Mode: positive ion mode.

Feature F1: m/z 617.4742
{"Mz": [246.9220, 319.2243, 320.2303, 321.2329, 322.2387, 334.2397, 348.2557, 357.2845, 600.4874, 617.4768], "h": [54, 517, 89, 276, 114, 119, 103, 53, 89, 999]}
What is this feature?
Best ion formula, uncertain: C36H66NaO6+. A better scan would help confirm this. tR 10.5 min.

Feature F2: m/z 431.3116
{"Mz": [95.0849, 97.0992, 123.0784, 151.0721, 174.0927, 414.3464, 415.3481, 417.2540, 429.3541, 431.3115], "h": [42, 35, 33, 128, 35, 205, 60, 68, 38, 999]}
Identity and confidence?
Best ion formula, uncertain: C25H44NaO4+. Another ion of the same compound would help confirm this. tR 10.5 min.

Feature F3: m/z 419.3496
{"Mz": [123.0423, 137.0589, 163.0742, 177.0903, 191.1053, 401.3410, 403.3524, 404.3639, 417.2967, 419.3489], "h": [144, 999, 178, 727, 185, 158, 301, 77, 188, 148], "ion": ["", "C8H9O2+", "C10H11O2+", "C11H13O2+", "C12H15O2+", "C27H45O2+ loss of H2O", "", "", "", "C27H47O3+ (precursor)"]}
Annotation?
C27H47O3+; most likely C27H46O3 as [M+H]+. No structure assigned. A better scan would help confirm this. Confidence 0.86. tR 10.2 min.
Ranked candidates for C27H46O3 [M+H]+: Cc1cc(O)cc2c1OC(C)(CCCC(C)CCCC(C)CCCC(C)CO)CC2 40%; other 60%

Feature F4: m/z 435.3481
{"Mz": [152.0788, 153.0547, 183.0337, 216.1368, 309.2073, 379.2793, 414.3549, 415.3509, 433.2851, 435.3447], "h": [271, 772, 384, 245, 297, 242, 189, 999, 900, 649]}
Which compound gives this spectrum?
Small ions: 153.0547 C8H9O3+. tR 10.5 min.

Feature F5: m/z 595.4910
{"Mz": [123.1170, 137.1324, 179.1433, 261.2261, 279.2317, 280.2334, 281.2441, 297.2393, 299.2596, 592.4905], "h": [153, 153, 161, 188, 999, 266, 382, 335, 151, 245], "ion": ["C9H15+", "C10H17+", "C12H19O+", "", "C18H31O2+", "", "", "C18H33O3+", "", ""]}
What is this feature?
The ion is C36H67O6+. A better scan would help confirm this. Confidence 0.95. tR 10.4 min.

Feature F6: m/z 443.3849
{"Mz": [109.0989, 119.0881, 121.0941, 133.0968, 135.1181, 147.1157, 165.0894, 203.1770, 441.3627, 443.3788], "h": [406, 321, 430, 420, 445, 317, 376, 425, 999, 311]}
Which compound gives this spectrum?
Best ion formula, uncertain: C30H51O2+. A better scan would help confirm this. Some main peaks are unassigned, so the spectrum may be mixed. tR 10.7 min.

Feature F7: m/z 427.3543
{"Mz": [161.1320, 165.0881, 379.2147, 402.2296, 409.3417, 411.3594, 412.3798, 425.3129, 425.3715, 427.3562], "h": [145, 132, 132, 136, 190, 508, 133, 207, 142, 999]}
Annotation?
Best ion formula, uncertain: C29H47O2+. tR 11.0 min.

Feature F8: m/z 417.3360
{"Mz": [119.0834, 123.0436, 161.1330, 255.2122, 256.2094, 273.2209, 339.1872, 397.3661, 401.3439, 417.3366], "h": [90, 300, 163, 353, 116, 800, 105, 90, 94, 999], "ion": ["", "C7H7O2+", "", "", "", "C19H29O+", "", "", "", "C27H45O3+ (precursor)"]}
Annotation?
[M+H]+ of C27H44O3; a weak lead is Tigogenin, CC1CCC2(OC1)OC1CC3C4CCC5CC(O)CCC5(C)C4CCC3(C)C1C2C or something close to it. Confidence 0.55. tR 10.3 min.
Ranked candidates for C27H44O3 [M+H]+: Tigogenin, CC1CCC2(OC1)OC1CC3C4CCC5CC(O)CCC5(C)C4CCC3(C)C1C2C 23%; CC1=C(CCC(C)CO)OC2CC3C4CCC5CC(O)CCC5(C)C4CCC3(C)C12 12%; CC1CCC2(OC1)OC1CC3C4CCC5CCC(O)CC5(C)C4CCC3(C)C1C2C 11%; CC1CCC2(OC1)OC1CC3C4CCC5CCCCC5(C)C4CC(O)C3(C)C1C2C 7%; other 47%

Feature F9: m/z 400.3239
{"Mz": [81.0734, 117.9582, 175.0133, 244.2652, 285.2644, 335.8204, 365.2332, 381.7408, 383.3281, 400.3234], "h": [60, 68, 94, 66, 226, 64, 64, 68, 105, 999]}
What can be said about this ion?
Unassigned. tR 10.8 min.

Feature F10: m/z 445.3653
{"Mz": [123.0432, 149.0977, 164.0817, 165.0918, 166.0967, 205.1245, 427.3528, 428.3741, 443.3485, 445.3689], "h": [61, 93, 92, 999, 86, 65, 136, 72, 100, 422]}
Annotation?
The ion is C29H49O3+. A better scan would help confirm this. tR 11.0 min.

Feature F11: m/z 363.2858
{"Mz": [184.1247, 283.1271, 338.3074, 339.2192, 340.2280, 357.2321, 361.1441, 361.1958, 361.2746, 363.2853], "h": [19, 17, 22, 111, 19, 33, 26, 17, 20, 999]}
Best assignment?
The ion is C21H40NaO3+. Another ion of the same compound would help confirm this. tR 10.3 min.

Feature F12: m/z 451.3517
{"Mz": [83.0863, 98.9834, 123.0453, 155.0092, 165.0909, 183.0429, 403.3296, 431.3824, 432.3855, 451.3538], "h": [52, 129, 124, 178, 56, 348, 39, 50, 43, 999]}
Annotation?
The ion is C29H48NaO2+. Another ion of the same compound would help confirm this. tR 11.1 min.

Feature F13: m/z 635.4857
{"Mz": [313.2046, 321.2380, 331.2139, 332.2176, 337.2328, 338.2375, 551.4366, 632.4600, 633.4862, 635.4853], "h": [13, 27, 50, 10, 106, 16, 16, 9, 8, 999], "ion": ["", "C18H34NaO3+", "", "", "C18H34NaO4+", "", "", "", "", "C36H68NaO7+ (precursor)"]}
Identity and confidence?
Best ion formula, uncertain: C36H68NaO7+. tR 10.1 min.

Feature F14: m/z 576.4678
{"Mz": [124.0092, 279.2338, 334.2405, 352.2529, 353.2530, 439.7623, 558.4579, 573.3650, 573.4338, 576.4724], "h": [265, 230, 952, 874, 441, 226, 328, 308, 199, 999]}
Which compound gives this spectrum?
Precursor loses H2O to 558.4579. tR 10.7 min.

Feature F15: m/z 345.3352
{"Mz": [75.0438, 85.1005, 93.0549, 99.1177, 117.9602, 141.9762, 198.9978, 271.8960, 343.1094, 343.2188], "h": [888, 449, 999, 141, 161, 182, 131, 131, 161, 131], "ion": ["C3H7O2+", "C6H13+", "C3H9O3+", "", "", "", "", "", "", ""]}
What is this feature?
Likely the lipid MG O-18:0 (C21H44O3, [M+H]+). Confidence 0.79. tR 11.0 min.

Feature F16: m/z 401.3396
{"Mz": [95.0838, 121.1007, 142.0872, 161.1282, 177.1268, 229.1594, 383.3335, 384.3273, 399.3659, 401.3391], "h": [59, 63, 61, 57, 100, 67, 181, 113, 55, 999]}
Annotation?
The ion is C27H45O2+. tR 10.8 min.

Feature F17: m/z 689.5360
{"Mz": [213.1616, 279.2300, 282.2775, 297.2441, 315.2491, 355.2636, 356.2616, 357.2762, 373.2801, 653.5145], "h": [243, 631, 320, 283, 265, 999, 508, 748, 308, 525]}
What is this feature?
Best ion formula, uncertain: C42H73O7+. A better scan would help confirm this. tR 10.7 min.

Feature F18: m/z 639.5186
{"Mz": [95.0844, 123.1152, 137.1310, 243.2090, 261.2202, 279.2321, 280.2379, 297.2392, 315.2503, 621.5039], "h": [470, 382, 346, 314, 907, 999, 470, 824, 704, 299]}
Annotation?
Precursor loses H2O to 621.5039. Small ions: 95.0844 C7H11+. tR 10.6 min.

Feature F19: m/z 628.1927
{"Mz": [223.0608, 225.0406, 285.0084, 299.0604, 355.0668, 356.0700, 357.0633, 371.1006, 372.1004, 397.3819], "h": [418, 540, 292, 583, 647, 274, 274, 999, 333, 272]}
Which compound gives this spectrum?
Likely siloxane background ion. A better scan would help confirm this. Confidence 0.93. tR 11.1 min.

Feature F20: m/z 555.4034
{"Mz": [145.0494, 161.1344, 189.1615, 193.1571, 217.1932, 225.0436, 371.1013, 411.3598, 412.3667, 553.2559], "h": [403, 121, 130, 122, 189, 152, 156, 999, 213, 191], "ion": ["C6H9O4+", "", "", "C13H21O+", "C16H25+", "", "", "C29H47O+", "C29H48O+•", ""]}
What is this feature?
Best ion formula, uncertain: C35H55O5+. Confidence 0.55. tR 10.2 min.

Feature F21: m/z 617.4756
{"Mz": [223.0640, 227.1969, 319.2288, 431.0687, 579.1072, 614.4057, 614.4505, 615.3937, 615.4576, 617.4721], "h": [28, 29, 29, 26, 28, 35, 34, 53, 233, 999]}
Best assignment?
Best ion formula, uncertain: C36H66NaO6+. A better scan would help confirm this. tR 11.0 min.

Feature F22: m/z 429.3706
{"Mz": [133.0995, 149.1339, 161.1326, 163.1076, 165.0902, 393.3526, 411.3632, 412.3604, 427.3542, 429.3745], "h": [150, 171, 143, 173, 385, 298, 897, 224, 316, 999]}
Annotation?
Small ions: 161.1326 C12H17+. tR 11.1 min.

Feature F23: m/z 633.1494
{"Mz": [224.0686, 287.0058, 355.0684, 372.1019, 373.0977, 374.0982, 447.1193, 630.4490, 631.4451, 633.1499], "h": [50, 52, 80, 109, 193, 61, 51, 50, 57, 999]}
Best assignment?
Unknown. tR 11.1 min.

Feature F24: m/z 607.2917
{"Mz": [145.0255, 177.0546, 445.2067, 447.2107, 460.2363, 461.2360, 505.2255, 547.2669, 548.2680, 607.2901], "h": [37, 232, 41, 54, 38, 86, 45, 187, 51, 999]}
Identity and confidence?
Precursor loses C2H4O2 to 547.2669, C6H10O4 to 461.2360. tR 11.0 min.

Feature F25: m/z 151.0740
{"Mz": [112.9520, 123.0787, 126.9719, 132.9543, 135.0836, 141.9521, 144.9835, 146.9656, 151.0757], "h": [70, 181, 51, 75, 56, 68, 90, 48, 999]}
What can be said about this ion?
Best ion formula, uncertain: C9H11O2+. A better scan would help confirm this. tR 10.5 min.

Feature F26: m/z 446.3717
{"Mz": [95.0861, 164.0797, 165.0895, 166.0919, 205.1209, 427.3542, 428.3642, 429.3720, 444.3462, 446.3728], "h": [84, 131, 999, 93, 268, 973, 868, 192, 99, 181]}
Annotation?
Ranked ion formulas (unconfirmed): C27H48N3O2+, score 0.87. The first would be C27H47N3O2 as [M+H]+. Assuming C27H48N3O2+: fragment formulas: 428.3642 C27H46N3O+, 205.1209 C13H17O2+, 165.0895 C10H13O2+. tR 10.9 min.

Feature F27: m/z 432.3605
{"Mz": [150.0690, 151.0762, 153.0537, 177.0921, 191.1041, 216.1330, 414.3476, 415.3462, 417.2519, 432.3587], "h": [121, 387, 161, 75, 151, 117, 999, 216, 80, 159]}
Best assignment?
Precursor loses H2O to 414.3476. tR 10.5 min.

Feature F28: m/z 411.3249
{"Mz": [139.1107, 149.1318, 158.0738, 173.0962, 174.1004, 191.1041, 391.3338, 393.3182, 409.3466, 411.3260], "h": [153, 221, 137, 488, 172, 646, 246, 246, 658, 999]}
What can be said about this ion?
Best ion formula, uncertain: C28H43O2+. tR 10.1 min.

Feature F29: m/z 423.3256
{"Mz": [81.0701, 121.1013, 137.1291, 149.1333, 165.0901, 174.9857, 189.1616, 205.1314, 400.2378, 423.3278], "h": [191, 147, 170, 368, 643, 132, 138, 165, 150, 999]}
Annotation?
Small ions: 121.1013 C9H13+, 81.0701 C6H9+. tR 11.1 min.

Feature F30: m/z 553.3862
{"Mz": [121.0994, 145.0488, 161.1244, 191.1792, 205.1575, 409.3454, 410.3515, 527.9881, 536.9980, 537.5033], "h": [55, 502, 75, 54, 98, 999, 283, 103, 69, 55], "ion": ["", "C6H9O4+", "", "C14H23+", "C14H21O+", "C29H45O+", "", "", "", ""]}
Identity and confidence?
Best ion formula, uncertain: C35H53O5+. A better scan would help confirm this. Confidence 0.82. tR 10.6 min.

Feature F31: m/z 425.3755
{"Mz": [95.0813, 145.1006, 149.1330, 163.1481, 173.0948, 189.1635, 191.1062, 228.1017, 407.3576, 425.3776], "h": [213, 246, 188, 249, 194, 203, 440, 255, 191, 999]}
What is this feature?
Best ion formula, uncertain: C30H49O+. tR 10.6 min.

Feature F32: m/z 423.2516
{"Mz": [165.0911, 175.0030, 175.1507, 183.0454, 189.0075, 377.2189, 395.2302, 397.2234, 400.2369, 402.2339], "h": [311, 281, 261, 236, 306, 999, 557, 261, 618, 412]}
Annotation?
Small ions: 165.0911 C10H13O2+. tR 11.1 min.

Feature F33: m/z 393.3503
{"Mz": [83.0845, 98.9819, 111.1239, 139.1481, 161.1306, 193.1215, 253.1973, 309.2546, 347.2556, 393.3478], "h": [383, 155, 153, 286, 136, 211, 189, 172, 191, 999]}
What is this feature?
Small ions: 139.1481 C10H19+, 83.0845 C6H11+. tR 11.1 min.

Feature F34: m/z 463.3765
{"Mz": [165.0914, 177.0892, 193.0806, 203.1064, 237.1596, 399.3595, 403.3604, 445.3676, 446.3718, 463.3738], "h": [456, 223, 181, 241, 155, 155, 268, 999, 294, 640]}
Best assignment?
The ion is C29H51O4+. tR 10.5 min.

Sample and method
Species: Mus musculus
Acquired on: maXis
Study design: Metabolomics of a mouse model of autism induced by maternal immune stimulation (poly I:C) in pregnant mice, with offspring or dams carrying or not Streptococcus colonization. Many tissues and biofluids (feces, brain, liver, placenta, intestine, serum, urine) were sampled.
Material: feces
Title: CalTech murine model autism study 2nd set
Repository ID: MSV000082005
